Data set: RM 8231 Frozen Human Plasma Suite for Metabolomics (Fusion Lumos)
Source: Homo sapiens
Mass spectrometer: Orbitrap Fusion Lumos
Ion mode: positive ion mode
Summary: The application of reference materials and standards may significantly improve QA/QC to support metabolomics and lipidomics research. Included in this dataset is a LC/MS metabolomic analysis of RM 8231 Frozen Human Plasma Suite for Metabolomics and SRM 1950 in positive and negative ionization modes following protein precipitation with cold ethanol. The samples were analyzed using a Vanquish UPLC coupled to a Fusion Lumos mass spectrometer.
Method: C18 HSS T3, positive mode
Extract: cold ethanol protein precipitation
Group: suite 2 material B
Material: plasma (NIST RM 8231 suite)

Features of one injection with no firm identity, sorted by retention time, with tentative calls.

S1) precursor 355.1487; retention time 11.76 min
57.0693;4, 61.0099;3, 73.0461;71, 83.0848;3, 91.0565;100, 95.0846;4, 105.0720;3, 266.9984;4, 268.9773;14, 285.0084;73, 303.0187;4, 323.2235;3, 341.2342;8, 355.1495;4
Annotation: Reads as siloxane background ion. Estimated probability 0.95.

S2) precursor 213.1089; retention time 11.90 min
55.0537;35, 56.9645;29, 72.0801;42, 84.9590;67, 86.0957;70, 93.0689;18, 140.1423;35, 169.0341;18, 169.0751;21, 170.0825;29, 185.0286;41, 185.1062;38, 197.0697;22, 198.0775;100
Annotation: Fragments with one fitting formula: 72.0801 C4H10N+, 55.0537 C4H7+. No confident formula. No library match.

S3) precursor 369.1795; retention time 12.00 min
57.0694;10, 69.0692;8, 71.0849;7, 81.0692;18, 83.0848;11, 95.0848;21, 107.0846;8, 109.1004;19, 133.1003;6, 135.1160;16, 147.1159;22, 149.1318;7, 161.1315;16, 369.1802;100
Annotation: Ranked ion formulas (unconfirmed): C21H25N2O4+ (score 0.84, explains 96%). Top candidate: [M+H]+ of C21H24N2O4. Under C21H25N2O4+: main product ions: 161.1315 C12H17+, 149.1318 C11H17+, 147.1159 C11H15+, 135.1160 C10H15+, 133.1003 C10H13+, 109.1004 C8H13+, 107.0846 C8H11+, 95.0848 C7H11+, 83.0848 C6H11+, 81.0692 C6H9+, 71.0849 C5H11+, 69.0692 C5H9+, 57.0694 C4H9+. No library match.

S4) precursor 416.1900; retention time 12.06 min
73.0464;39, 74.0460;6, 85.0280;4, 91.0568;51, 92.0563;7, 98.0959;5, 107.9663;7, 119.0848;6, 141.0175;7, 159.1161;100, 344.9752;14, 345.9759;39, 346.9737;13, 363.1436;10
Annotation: Best ion formula, uncertain: C19H30NO9+. This ion alone may not settle the call.

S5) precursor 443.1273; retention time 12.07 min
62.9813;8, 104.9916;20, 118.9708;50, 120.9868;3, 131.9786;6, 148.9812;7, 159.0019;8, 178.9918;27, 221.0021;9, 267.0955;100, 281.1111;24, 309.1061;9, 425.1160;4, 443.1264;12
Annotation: Neutral losses: C6H8O6 to 267.0955. Ranked ion formulas (unconfirmed): C20H28O7PS+ (score 0.10, explains 85%). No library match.

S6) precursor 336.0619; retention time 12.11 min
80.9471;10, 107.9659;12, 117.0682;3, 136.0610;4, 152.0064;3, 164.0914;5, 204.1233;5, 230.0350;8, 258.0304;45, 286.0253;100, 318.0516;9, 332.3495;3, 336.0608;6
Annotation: [M+H]+ of C16H14ClNO5; a weak lead is COC(=O)c1c(C)nc(CO)c(C(=O)O)c1-c1ccccc1Cl or something close to it. Estimated probability 0.51.
Structure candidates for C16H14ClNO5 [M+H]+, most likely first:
  COC(=O)c1c(C)nc(CO)c(C(=O)O)c1-c1ccccc1Cl (41%)
  other (59%)
Peaks:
  230.0350 C13H9ClNO+ (C3H6O4 lost)
  258.0304 C14H9ClNO2+ (C2H6O3 lost)
  286.0253 C15H9ClNO3+ (CH6O2 lost)
  336.0608 C16H15ClNO5+ (precursor)

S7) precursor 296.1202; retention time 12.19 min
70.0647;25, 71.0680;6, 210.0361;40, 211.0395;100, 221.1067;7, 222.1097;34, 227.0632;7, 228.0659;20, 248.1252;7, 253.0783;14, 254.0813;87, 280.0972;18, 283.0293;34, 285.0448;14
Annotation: Ion formula C17H18N3S+; adduct and structure open. Some main peaks are unassigned, so the spectrum may be mixed.

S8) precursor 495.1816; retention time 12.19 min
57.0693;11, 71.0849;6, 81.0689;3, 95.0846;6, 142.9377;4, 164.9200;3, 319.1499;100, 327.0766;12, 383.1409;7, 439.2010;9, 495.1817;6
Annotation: Best ion formula, uncertain: C22H32NaO11+. Estimated probability 0.80.
Peaks:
  57.0693 C4H9+
  71.0849 C5H11+
  95.0846 C7H11+
  319.1499 C16H24NaO5+ (C6H8O6 lost)
  495.1817 C22H32NaO11+ (precursor)

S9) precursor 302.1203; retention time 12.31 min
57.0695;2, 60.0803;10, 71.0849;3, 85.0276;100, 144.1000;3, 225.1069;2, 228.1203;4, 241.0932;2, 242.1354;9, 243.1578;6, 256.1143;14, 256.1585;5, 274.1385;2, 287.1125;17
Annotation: Neutral losses: CH2O2 to 256.1143. Fragments with one fitting formula: 85.0276 C4H5O2+, 60.0803 C3H10N+. Commonly read as 85.0276 (the acylcarnitine marker), though other structures fit. Ranked ion formulas (unconfirmed): C17H20NO2S+ (score 0.17, explains 47%). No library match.

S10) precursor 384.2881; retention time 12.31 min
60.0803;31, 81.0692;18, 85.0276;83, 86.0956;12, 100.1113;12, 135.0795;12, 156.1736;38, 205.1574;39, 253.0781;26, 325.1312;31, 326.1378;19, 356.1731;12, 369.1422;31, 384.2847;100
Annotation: Best ion formula, uncertain: C25H38NO2+. This ion alone may not settle the call. Estimated probability 0.67.
Peaks:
  60.0803 C3H10N+
  81.0692 C6H9+
  85.0276 C4H5O2+
  86.0956 C5H12N+
  100.1113 C6H14N+
  135.0795 C9H11O+
  156.1736 C10H22N+
  205.1574 C14H21O+ (C11H17NO lost)
  384.2847 C25H38NO2+ (precursor)

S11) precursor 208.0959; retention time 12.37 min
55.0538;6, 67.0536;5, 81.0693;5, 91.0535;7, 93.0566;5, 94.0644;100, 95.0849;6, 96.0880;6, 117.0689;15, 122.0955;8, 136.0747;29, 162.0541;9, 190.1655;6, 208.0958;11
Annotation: [M+H]+ of C11H13NO3, probably ethyl 4-acetamidobenzoate, CCOC(=O)c1ccc(NC(C)=O)cc1. Likely class: Benzene and substituted derivatives. Estimated probability 0.74.
Structure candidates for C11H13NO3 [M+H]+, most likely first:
  ethyl 4-acetamidobenzoate, CCOC(=O)c1ccc(NC(C)=O)cc1 (74%)
  other (26%)
Peaks:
  55.0538 C4H7+ (C7H7NO3 lost)
  67.0536 C5H7+ (C6H7NO3 lost)
  81.0693 C6H9+ (C5H5NO3 lost)
  91.0535 C7H7+ (C4H7NO3 lost)
  94.0644 C6H8N+ (C5H6O3 lost)
  95.0849 C7H11+ (C4H3NO3 lost)
  117.0689 C9H9+ (C2H5NO3 lost)
  122.0955 C8H12N+ (C3H2O3 lost)
  136.0747 C8H10NO+ (*c1ccc(NC(C)=O)cc1)
  162.0541 C9H8NO2+ (C2H6O lost)
  208.0958 C11H14NO3+ (precursor)

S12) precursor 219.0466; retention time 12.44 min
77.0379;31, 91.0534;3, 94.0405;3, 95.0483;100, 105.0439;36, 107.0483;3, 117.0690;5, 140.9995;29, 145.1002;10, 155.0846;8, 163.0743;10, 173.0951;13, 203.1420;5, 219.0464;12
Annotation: [M+H]+ of C12H10O2S, probably Diphenylsulfone, O=S(=O)(c1ccccc1)c1ccccc1. Likely class: Benzene and substituted derivatives. Estimated probability 0.90.
Structure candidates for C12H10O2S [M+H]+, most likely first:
  Diphenylsulfone, O=S(=O)(c1ccccc1)c1ccccc1 (90%)
  other (10%)
Peaks:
  77.0379 C6H5+ phenyl
  95.0483 C6H7O+ (C6H4OS lost)
  117.0690 C9H9+ (C3H2O2S lost)
  140.9995 C6H5O2S+ (*S(=O)(=O)c1ccccc1)
  155.0846 C12H11+ (O2S lost)
  219.0464 C12H11O2S+ (precursor)

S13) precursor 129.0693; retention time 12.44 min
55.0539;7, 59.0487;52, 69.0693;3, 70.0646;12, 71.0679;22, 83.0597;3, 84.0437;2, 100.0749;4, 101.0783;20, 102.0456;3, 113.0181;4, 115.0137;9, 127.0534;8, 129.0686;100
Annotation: Fragments with one fitting formula: 127.0534 C10H7+. No confident formula. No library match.

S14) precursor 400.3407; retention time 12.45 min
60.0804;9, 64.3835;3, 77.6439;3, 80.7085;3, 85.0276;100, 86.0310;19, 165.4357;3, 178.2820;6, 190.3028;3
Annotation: Ion formula C23H46NO4+; adduct and structure open. Likely class: Fatty Acyls. Estimated probability 1.00.
Peaks:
  60.0804 C3H10N+
  85.0276 C4H5O2+

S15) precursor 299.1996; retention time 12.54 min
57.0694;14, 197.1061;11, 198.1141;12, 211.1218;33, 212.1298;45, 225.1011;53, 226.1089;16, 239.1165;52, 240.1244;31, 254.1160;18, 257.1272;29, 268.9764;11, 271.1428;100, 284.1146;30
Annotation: Ion formula C20H27O2+; adduct and structure open. A better scan would help confirm this.

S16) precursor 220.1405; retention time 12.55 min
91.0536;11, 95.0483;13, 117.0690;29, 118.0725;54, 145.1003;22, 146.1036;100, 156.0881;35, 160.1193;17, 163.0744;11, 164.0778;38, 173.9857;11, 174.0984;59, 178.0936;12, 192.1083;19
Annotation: Ion formula C14H19O2+; adduct and structure open. The selected precursor is its M+1 isotope peak.

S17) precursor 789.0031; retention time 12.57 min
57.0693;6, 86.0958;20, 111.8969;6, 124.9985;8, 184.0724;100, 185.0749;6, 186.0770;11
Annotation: Fragments with one fitting formula: 86.0958 C5H12N+, 57.0693 C4H9+. No confident formula. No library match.

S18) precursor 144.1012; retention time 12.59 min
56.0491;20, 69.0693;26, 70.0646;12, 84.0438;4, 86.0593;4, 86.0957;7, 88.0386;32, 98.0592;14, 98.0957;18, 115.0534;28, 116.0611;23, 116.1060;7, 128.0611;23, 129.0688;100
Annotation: Ion formula C7H14NO2+; adduct and structure open. Some main peaks are unassigned, so the spectrum may be mixed.

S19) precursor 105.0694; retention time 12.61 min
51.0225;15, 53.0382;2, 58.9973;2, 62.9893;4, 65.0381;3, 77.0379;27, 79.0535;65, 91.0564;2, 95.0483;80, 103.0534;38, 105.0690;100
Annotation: Ion formula C8H9+; adduct and structure open.

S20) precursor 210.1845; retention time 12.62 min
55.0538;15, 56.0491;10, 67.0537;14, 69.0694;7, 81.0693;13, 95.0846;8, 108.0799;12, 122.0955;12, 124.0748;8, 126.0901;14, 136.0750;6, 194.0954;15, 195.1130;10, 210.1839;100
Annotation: Ion formula C13H24NO+; adduct and structure open. Estimated probability 0.98.
Peaks:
  55.0538 C4H7+ (C9H17NO lost)
  56.0491 C3H6N+ (C10H18O lost)
  67.0537 C5H7+ (C8H17NO lost)
  69.0694 C5H9+ (C8H15NO lost)
  81.0693 C6H9+ (C7H15NO lost)
  95.0846 C7H11+ (C6H13NO lost)
  108.0799 C7H10N+ (C6H14O lost)
  122.0955 C8H12N+ (C5H12O lost)
  124.0748 C7H10NO+ (C6H14 lost)
  126.0901 C7H12NO+ (C6H12 lost)
  210.1839 C13H24NO+ (precursor)

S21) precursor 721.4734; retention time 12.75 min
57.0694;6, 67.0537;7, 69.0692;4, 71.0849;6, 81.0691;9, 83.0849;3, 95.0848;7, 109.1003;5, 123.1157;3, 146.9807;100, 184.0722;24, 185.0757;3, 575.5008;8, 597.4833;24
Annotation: Best ion formula, uncertain: C39H71NaO8P+. This ion alone may not settle the call. Estimated probability 0.87.
Peaks:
  57.0694 C4H9+
  67.0537 C5H7+
  71.0849 C5H11+
  81.0691 C6H9+
  95.0848 C7H11+
  109.1003 C8H13+
  146.9807 C2H5NaO4P+
  184.0722 C9H12O4+•
  575.5008 C37H67O4+ (C2H4NaO4P lost)

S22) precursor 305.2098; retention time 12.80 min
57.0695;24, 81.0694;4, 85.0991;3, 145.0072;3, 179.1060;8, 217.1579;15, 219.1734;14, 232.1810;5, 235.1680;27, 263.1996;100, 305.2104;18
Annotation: Ion formula C19H29O3+; adduct and structure open.

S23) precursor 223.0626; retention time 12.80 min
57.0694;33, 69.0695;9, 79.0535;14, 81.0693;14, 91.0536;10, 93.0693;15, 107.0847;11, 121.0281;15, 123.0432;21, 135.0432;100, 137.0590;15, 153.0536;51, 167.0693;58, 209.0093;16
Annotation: Fragments with one fitting formula: 107.0847 C8H11+, 93.0693 C7H9+, 91.0536 C7H7+, 81.0693 C6H9+, 79.0535 C6H7+, 69.0695 C5H9+, 57.0694 C4H9+. No confident formula. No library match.

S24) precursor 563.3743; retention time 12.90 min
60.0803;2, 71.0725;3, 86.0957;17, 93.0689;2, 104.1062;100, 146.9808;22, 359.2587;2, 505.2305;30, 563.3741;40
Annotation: Fragments with one fitting formula: 104.1062 C5H14NO+, 86.0957 C5H12N+. Commonly read as 104.1062 (choline), 86.0957 (leucine or isoleucine immonium), though other structures fit. No confident formula. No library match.

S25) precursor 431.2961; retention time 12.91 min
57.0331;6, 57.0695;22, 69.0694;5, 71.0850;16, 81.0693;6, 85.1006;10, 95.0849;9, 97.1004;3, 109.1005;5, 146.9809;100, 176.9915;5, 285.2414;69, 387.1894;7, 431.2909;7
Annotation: Fragments with one fitting formula: 109.1005 C8H13+, 95.0849 C7H11+, 85.1006 C6H13+, 81.0693 C6H9+, 71.0850 C5H11+, 57.0695 C4H9+, 57.0331 C3H5O+. No confident formula. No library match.

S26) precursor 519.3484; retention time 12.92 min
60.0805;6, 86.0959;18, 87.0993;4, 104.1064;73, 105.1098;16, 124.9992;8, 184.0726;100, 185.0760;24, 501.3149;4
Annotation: Fragments with one fitting formula: 104.1064 C5H14NO+, 86.0959 C5H12N+, 60.0805 C3H10N+. Commonly read as 104.1064 (choline), though other structures fit. No confident formula. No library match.

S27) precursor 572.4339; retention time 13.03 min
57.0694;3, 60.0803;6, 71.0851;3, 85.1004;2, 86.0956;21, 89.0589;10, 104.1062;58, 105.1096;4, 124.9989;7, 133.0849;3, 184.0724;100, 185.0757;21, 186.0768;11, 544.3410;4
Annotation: Fragments with one fitting formula: 104.1062 C5H14NO+, 89.0589 C4H9O2+, 86.0956 C5H12N+, 60.0803 C3H10N+. Commonly read as 104.1062 (choline), though other structures fit. No confident formula. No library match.

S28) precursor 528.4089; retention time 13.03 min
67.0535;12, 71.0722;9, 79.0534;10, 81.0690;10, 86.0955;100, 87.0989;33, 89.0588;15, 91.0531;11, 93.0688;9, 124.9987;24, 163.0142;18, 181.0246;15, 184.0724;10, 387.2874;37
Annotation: Best ion formula, uncertain: C26H58NO9+. This spectrum alone may not be enough to confirm it. Estimated probability 0.65.
Peaks:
  67.0535 C5H7+
  79.0534 C6H7+
  81.0690 C6H9+
  89.0588 C4H9O2+
  91.0531 C7H7+
  93.0688 C7H9+
  184.0724 C9H12O4+•

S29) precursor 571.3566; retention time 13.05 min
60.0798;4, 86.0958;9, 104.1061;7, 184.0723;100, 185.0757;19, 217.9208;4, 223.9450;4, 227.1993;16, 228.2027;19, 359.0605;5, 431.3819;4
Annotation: [M+H]+ of LPC 22:5, C30H52NO7P. The selected precursor is its M+1 isotope peak. Estimated probability 0.90.
